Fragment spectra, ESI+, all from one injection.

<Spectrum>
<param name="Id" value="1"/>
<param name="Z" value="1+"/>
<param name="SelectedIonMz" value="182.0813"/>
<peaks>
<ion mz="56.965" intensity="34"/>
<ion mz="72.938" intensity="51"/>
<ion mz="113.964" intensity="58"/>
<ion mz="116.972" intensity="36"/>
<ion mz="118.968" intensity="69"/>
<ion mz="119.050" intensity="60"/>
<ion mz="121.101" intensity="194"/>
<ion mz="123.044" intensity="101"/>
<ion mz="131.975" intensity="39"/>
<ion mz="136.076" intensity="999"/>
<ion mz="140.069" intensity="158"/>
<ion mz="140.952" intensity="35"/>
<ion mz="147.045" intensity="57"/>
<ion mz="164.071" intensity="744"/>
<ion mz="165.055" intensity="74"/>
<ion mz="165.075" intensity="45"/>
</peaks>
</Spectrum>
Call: C9H12NO3+; most likely C9H11NO3 as [M+H]+. No structure assigned. Eluted at 171 s.
Peak assignments: 165.055 C9H9O3+ (NH3 lost); 164.071 C9H10NO2+ (H2O lost); 147.045 C9H7O2+ (H2O + NH3 lost); 136.076 C8H10NO+ (CH2O2 lost); 123.044 C7H7O2+ (C2H5NO lost); 119.050 C8H7O+ (CH5NO2 lost)
Chance of each structure for C9H11NO3 [M+H]+: Tyrosine, NC(Cc1ccc(O)cc1)C(=O)O (13%); other (87%)

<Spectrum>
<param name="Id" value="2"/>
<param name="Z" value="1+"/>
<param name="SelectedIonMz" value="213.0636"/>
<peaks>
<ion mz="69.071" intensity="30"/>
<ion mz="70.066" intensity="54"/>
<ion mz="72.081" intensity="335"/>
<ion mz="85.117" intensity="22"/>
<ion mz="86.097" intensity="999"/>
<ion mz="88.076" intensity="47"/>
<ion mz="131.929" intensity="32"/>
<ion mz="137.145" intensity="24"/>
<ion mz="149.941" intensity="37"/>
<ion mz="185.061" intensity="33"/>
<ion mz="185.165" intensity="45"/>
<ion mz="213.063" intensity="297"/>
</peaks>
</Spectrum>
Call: Best ion formula, uncertain: C10H10N2NaO2+. Another ion of the same compound would help confirm this. Much of the strong signal is not assigned to this ion. Eluted at 172 s.

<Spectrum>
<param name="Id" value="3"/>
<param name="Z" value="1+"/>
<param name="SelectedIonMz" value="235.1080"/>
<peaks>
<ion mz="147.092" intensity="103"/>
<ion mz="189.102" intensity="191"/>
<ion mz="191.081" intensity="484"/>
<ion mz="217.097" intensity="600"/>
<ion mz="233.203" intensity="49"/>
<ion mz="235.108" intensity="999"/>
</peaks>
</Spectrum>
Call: C12H15N2O3+; most likely C12H14N2O3 as [M+H]+. No structure assigned. This scan alone may not settle the call. Eluted at 173 s.
Peak assignments: 235.108 precursor; 217.097 C12H13N2O2+ (H2O lost); 191.081 C10H11N2O2+ (C2H4O lost); 189.102 C11H13N2O+ (CH2O2 lost); 147.092 C9H11N2+ (C3H4O3 lost)
Chance of each structure for C12H14N2O3 [M+H]+: 4-(2-hydroxyethyl)-6,7-dimethyl-1H-quinoxaline-2,3-dione, Cc1cc2[nH]c(=O)c(=O)n(CCO)c2cc1C (18%); other (82%)

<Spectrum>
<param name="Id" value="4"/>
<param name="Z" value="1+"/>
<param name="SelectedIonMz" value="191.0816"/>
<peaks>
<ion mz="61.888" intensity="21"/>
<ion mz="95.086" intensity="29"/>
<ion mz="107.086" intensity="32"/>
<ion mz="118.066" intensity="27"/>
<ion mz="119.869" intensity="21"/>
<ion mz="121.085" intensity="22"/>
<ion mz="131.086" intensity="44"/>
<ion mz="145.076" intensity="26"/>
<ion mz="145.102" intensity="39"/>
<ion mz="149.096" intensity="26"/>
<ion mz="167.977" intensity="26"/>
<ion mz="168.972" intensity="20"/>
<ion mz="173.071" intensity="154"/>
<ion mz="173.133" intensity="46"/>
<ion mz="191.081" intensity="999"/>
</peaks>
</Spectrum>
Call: Best ion formula, uncertain: C10H11N2O2+. Eluted at 173 s.
Peak assignments: 191.081 precursor; 173.071 C10H9N2O+ (H2O lost); 145.076 C9H9N2+ (CH2O2 lost); 118.066 C8H8N+ (C2H3NO2 lost); 107.086 C8H11+ (C2N2O2 lost); 95.086 C7H11+ (C3N2O2 lost)
Chance of each structure for C10H10N2O2 [M+H]+: Procodazole, O=C(O)CCc1nc2ccccc2[nH]1 (22%); 6,7-dimethyl-1,4-dihydroquinoxaline-2,3-dione, Cc1cc2[nH]c(=O)c(=O)[nH]c2cc1C (3%); other (75%)

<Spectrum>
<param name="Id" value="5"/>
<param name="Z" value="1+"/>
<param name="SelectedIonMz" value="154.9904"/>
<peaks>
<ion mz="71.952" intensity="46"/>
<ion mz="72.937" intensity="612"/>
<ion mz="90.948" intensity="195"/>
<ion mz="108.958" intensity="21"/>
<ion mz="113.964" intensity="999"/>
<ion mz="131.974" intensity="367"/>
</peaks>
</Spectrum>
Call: Likely inorganic or metal-containing ion. Eluted at 175 s.

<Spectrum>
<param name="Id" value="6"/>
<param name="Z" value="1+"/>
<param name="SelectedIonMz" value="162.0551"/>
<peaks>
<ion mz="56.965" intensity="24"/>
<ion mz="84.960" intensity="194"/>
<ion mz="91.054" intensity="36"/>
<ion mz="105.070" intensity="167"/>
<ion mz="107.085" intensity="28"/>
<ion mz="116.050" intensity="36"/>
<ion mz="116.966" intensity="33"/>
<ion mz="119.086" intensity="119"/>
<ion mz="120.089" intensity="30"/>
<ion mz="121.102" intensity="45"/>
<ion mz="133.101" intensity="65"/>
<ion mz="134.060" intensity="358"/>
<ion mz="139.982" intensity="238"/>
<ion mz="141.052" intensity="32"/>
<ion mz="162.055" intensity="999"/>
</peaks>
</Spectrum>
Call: Ion formula C9H8NO2+; adduct and structure open. This scan alone may not settle the call. Eluted at 176 s.

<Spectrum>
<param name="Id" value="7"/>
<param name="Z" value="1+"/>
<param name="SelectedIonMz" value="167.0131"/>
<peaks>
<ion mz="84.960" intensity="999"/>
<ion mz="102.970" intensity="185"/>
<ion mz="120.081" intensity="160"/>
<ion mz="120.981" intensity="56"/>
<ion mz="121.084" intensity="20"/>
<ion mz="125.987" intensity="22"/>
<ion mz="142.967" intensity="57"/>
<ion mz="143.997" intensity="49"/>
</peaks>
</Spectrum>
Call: Reads as calcium adduct ion (CaC5H7N2O2+). Eluted at 178 s.

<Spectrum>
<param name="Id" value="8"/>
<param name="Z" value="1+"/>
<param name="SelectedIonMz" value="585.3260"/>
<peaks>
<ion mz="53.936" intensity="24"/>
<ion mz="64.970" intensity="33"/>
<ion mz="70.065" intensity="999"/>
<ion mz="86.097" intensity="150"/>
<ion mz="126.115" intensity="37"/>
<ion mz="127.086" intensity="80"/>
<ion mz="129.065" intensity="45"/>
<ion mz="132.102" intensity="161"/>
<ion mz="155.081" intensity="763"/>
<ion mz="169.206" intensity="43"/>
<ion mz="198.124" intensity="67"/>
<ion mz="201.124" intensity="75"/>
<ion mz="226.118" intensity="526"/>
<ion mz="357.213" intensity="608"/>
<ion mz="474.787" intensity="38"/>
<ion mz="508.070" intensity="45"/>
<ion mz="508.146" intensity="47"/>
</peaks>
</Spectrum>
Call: C26H45N6O9+; most likely C26H44N6O9 as [M+H]+. No structure assigned. Likely class: Polypeptides. Eluted at 180 s.
Peak assignments: 226.118 C10H16N3O3+; 201.124 C9H17N2O3+; 198.124 C9H16N3O2+; 155.081 C7H11N2O2+; 132.102 C6H14NO2+; 129.065 C5H9N2O2+; 127.086 C6H11N2O+; 86.097 C5H12N+; 70.065 C4H8N+

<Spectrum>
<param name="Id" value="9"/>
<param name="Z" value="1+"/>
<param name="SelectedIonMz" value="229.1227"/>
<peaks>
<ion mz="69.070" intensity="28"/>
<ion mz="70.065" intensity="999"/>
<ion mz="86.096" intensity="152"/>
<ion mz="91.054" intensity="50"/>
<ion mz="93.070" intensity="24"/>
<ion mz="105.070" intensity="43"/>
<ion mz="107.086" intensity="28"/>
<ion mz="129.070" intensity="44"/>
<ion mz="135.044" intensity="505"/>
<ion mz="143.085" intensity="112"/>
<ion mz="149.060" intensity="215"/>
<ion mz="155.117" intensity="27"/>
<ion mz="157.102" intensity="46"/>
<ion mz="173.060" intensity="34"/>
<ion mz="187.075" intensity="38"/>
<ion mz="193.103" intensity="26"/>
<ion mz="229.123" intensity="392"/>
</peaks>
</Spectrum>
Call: Fragments with one fitting formula: 143.085 C11H11+, 91.054 C7H7+, 86.096 C5H12N+, 70.065 C4H8N+. Formula: undetermined. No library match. Eluted at 181 s.

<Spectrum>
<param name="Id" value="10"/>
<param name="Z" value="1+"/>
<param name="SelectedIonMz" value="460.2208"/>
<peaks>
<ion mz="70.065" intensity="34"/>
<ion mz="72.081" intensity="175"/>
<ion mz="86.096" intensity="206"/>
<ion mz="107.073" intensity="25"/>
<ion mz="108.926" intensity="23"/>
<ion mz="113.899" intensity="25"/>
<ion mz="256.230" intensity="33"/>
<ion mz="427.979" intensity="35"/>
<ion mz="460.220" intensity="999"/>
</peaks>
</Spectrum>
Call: Best ion formula, uncertain: C25H31N3NaO4+. This scan alone may not settle the call. Eluted at 182 s.
Peak assignments: 460.220 precursor; 107.073 C7H9N+•; 86.096 C5H12N+; 72.081 C4H10N+; 70.065 C4H8N+
Chance of each structure for C25H31N3O4 [M+Na]+: Dicoumaroyl Spermidine, O=C(C=Cc1ccc(O)cc1)NCCCCNCCCNC(=O)C=Cc1ccc(O)cc1 (10%); O=C1CC(c2ccc(O)cc2)NCCCN(C(=O)C=Cc2ccc(O)cc2)CCCCN1 (9%); Lunarine, O=C1CCC23C=CC(=O)NCCCCNCCCNC(=O)C=Cc4ccc(c2c4)OC3C1 (6%); other (75%)

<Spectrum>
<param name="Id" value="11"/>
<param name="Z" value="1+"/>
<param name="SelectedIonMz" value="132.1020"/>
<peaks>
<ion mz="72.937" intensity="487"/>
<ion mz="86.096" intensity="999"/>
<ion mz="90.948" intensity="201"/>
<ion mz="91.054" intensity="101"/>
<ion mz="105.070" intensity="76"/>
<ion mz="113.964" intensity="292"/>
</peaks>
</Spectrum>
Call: C6H14NO2+; most likely C6H13NO2 as [M+H]+. No structure assigned. Eluted at 182 s.

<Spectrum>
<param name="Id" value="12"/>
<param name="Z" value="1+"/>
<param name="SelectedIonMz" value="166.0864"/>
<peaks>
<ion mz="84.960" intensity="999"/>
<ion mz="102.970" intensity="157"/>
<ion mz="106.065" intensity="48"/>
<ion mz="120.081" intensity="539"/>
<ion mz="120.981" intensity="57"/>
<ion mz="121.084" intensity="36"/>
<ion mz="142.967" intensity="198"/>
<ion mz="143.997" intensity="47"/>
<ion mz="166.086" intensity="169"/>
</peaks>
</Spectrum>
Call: Ion formula C9H12NO2+; adduct and structure open. Much of the strong signal is not assigned to this ion. Eluted at 183 s.

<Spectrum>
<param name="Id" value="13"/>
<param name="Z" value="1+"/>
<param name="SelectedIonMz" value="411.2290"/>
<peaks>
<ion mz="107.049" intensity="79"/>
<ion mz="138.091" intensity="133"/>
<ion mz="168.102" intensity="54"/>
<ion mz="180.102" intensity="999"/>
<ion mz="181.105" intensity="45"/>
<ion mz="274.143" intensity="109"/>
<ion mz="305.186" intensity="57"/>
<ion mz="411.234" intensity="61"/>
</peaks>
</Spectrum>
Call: C24H31N2O4+; most likely C24H30N2O4 as [M+H]+. No structure assigned. Eluted at 186 s.
Peak assignments: 305.186 C17H25N2O3+ (C7H6O lost); 274.143 C16H20NO3+ (C8H11NO lost); 180.102 C10H14NO2+; 168.102 C9H14NO2+; 138.091 C8H12NO+; 107.049 C7H7O+

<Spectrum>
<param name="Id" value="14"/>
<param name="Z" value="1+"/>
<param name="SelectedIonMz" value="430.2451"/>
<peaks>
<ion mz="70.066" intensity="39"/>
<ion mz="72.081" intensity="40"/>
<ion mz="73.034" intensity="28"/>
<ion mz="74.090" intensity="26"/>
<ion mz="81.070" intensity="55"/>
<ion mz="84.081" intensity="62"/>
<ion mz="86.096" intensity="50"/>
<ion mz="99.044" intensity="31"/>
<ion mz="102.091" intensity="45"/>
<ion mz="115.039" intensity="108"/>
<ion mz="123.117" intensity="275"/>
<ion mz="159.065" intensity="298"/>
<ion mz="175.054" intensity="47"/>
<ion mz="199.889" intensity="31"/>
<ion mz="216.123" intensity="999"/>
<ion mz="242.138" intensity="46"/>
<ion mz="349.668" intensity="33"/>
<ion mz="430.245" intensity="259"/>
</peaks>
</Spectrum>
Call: [M+H]+ of C21H35NO8, probably COC(=O)CCC(=O)OCCN1C(C)(C)CC(OC(=O)CCC(=O)OC)CC1(C)C. Likely class: Carboxylic acids and derivatives. Eluted at 187 s.
Peak assignments: 430.245 precursor; 242.138 C12H20NO4+ (C9H16O4 lost); 216.123 C10H18NO4+; 159.065 C7H11O4+; 123.117 C9H15+; 115.039 C5H7O3+; 102.091 C5H12NO+; 86.096 C5H12N+; 84.081 C5H10N+ tetrahydropyridinium (piperidine type); 81.070 C6H9+
Chance of each structure for C21H35NO8 [M+H]+: COC(=O)CCC(=O)OCCN1C(C)(C)CC(OC(=O)CCC(=O)OC)CC1(C)C (77%); other (23%)

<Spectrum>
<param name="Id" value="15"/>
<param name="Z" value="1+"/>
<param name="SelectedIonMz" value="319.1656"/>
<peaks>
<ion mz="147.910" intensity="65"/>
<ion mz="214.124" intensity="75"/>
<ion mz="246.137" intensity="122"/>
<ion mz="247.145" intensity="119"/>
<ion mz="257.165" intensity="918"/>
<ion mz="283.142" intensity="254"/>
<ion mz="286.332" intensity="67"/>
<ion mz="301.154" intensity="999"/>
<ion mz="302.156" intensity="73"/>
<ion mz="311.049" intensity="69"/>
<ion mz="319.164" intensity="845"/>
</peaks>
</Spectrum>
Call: Best ion formula, uncertain: C17H23N2O4+. Eluted at 187 s.
Peak assignments: 319.164 precursor; 301.154 C17H21N2O3+ (H2O lost); 257.165 C16H21N2O+ (CH2O3 lost); 247.145 C14H19N2O2+ (C3H4O2 lost); 246.137 C14H18N2O2+•
Chance of each structure for C17H22N2O4 [M+H]+: CCc1c(Cc2[nH]c(C(=O)O)c(C)c2CC)[nH]c(C(=O)O)c1C (15%); Cc1[nH]c(C(=O)O)c(C)c1CCCc1c(C)[nH]c(C(=O)O)c1C (4%); other (81%)

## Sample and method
Source: Rattus
MS platform: Q Exactive
Preparation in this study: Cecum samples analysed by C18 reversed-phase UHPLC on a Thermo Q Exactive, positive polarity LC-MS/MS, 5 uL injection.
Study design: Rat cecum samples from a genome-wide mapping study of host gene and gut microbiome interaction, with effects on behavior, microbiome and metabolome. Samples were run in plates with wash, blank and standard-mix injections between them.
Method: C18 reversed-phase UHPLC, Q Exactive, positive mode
Material: cecum
Project: SEED - Rat Cecum
Keywords: SEED, CMI, rat, cecum
Repository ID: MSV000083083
